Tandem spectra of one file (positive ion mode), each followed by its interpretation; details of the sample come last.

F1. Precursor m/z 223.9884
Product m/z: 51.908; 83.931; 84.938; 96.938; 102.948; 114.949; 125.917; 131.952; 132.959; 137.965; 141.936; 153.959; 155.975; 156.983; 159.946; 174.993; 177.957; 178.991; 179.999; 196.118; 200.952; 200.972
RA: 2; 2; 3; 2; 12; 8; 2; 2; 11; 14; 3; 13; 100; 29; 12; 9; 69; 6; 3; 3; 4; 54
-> Likely inorganic or metal-containing ion. Observed at 539 s.

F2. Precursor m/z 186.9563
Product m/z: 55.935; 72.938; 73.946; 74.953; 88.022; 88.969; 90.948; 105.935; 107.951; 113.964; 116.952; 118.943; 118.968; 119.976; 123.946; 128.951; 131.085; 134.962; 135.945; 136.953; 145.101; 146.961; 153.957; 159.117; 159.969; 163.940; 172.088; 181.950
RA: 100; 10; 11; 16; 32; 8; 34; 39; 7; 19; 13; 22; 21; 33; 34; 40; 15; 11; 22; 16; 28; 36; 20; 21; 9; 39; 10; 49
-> Likely inorganic or metal-containing ion. Observed at 539 s.

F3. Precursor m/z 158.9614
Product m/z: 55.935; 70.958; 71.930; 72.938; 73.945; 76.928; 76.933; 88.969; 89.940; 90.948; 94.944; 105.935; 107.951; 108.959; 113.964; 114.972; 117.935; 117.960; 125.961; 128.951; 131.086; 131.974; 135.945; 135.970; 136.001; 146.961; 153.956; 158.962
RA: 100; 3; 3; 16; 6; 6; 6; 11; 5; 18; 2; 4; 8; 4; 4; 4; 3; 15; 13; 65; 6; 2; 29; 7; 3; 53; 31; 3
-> Likely inorganic or metal-containing ion. Observed at 539 s.

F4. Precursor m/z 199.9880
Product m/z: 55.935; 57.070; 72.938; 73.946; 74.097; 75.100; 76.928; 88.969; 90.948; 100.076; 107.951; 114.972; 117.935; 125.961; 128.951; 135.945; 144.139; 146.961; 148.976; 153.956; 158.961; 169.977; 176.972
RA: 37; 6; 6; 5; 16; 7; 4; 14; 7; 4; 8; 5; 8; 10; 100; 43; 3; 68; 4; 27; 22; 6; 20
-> Likely inorganic or metal-containing ion. Observed at 539 s.

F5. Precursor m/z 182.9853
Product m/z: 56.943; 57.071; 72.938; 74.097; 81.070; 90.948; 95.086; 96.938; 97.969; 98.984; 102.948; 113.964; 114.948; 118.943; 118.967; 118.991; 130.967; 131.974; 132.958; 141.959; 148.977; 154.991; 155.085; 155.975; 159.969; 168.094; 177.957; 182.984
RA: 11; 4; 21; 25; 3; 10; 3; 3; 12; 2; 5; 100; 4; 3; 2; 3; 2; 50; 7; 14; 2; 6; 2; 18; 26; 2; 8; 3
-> Likely inorganic or metal-containing ion. Observed at 541 s.

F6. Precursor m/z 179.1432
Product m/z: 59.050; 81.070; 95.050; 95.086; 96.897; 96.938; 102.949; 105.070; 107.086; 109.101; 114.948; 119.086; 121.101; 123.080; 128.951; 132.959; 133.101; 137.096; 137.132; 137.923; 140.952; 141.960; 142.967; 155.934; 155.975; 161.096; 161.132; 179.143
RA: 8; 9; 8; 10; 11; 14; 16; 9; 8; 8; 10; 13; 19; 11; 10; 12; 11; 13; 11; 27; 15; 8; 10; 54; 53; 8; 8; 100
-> The ion is C12H19O+. A better scan would help confirm this. Observed at 542 s.

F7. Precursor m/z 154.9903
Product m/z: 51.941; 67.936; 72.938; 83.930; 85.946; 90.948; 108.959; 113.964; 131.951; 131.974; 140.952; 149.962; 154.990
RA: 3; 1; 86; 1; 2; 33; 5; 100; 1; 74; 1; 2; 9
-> Likely inorganic or metal-containing ion. Observed at 542 s.

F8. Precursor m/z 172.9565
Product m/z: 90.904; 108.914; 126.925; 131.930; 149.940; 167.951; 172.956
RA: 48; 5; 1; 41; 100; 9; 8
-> Likely inorganic or metal-containing ion. Observed at 544 s.

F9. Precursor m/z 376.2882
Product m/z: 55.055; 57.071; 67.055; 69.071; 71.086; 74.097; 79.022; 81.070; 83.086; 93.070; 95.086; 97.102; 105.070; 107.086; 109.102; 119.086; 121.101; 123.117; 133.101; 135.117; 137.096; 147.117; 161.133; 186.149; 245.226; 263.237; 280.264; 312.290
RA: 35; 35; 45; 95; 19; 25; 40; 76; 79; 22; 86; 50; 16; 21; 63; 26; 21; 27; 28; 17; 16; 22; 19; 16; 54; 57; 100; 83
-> By mass alone: 161.133 C12H17+, 147.117 C11H15+, 137.096 C9H13O+, 135.117 C10H15+, 133.101 C10H13+, 123.117 C9H15+, 121.101 C9H13+, 119.086 C9H11+, 109.102 C8H13+, 107.086 C8H11+, 105.070 C8H9+, 97.102 C7H13+, 95.086 C7H11+, 93.070 C7H9+, 83.086 C6H11+, 81.070 C6H9+, 74.097 C4H12N+. Formula: undetermined. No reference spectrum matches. Observed at 546 s.

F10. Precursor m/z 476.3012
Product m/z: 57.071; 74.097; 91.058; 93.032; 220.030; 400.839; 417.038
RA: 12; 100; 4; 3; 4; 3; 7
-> Tentative composition C27H42NO6+. A better scan would help confirm this. Observed at 548 s.
Annotated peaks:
57.071 = C4H9+

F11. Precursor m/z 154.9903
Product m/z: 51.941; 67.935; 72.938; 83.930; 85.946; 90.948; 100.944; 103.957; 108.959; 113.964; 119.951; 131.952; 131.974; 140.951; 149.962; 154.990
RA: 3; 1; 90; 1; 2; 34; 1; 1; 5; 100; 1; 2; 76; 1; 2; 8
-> Likely inorganic or metal-containing ion. Observed at 548 s.

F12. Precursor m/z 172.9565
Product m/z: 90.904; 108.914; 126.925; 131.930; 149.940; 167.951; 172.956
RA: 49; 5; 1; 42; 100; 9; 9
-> Likely inorganic or metal-containing ion. Observed at 549 s.

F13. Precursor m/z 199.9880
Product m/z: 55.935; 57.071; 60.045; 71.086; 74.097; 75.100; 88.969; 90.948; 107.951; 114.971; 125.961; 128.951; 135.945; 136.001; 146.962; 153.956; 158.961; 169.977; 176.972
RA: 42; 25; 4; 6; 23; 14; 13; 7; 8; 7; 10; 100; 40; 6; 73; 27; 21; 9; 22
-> Likely inorganic or metal-containing ion. Observed at 550 s.

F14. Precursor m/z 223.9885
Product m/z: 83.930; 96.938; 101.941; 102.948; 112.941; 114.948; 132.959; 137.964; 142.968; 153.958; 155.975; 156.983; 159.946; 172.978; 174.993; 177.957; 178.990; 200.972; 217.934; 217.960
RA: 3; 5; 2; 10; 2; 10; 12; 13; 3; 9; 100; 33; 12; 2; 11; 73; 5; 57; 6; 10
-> Likely inorganic or metal-containing ion. Observed at 550 s.

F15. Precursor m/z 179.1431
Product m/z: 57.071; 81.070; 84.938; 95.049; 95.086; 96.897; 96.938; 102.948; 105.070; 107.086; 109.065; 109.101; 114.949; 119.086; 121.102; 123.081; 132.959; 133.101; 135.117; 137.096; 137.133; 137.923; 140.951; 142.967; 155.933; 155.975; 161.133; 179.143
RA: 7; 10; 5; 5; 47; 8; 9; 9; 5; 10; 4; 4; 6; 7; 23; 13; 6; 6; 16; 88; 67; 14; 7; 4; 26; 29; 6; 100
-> Ion C12H19O+, likely [M+H]+ of C12H18O; structure open. Observed at 551 s.
Annotated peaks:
179.143 = C12H19O+ precursor
161.133 = C12H17+ (H2O lost)
137.133 = C10H17+ (C2H2O lost)
137.096 = C9H13O+ (C3H6 lost)
135.117 = C10H15+ (C2H4O lost)
133.101 = C10H13+ (C2H6O lost)
123.081 = C8H11O+ (C4H8 lost)
121.102 = C9H13+ (C3H6O lost)
119.086 = C9H11+ (C3H8O lost)
109.101 = C8H13+ (C4H6O lost)
109.065 = C7H9O+ (C5H10 lost)
107.086 = C8H11+ (C4H8O lost)
105.070 = C8H9+ (C4H10O lost)
95.086 = C7H11+ (C5H8O lost)
95.049 = C6H7O+ (C6H12 lost)
81.070 = C6H9+ (C6H10O lost)
57.071 = C4H9+ (C8H10O lost)

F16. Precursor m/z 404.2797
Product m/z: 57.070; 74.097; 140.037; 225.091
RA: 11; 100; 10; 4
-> Tentative composition C24H38NO4+. This ion alone may not settle the call. Observed at 553 s.
Annotated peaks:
74.097 = C4H12N+
57.070 = C4H9+

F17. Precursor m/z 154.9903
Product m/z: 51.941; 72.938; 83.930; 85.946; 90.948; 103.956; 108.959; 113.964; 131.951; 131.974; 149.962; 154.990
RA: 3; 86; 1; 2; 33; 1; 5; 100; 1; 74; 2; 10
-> Likely inorganic or metal-containing ion. Observed at 554 s.

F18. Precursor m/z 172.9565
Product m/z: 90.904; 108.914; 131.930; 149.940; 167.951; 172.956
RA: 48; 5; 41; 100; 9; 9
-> Likely inorganic or metal-containing ion. Observed at 555 s.

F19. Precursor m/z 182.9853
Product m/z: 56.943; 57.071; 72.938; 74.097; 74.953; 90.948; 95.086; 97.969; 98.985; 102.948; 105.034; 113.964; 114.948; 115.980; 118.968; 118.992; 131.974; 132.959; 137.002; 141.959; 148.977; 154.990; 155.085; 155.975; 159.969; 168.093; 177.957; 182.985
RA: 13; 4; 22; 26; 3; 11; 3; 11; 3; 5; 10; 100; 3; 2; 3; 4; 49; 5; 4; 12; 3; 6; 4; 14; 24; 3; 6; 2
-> Likely inorganic or metal-containing ion. Observed at 555 s.

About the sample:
Source given for the study: environmental samples
Acquired on: Q Exactive
Preparation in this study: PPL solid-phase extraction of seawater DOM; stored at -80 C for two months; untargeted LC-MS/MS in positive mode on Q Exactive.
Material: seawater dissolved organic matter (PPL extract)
Setting: shipboard incubation experiment
Method: LC-MS/MS positive mode, Q Exactive
Title: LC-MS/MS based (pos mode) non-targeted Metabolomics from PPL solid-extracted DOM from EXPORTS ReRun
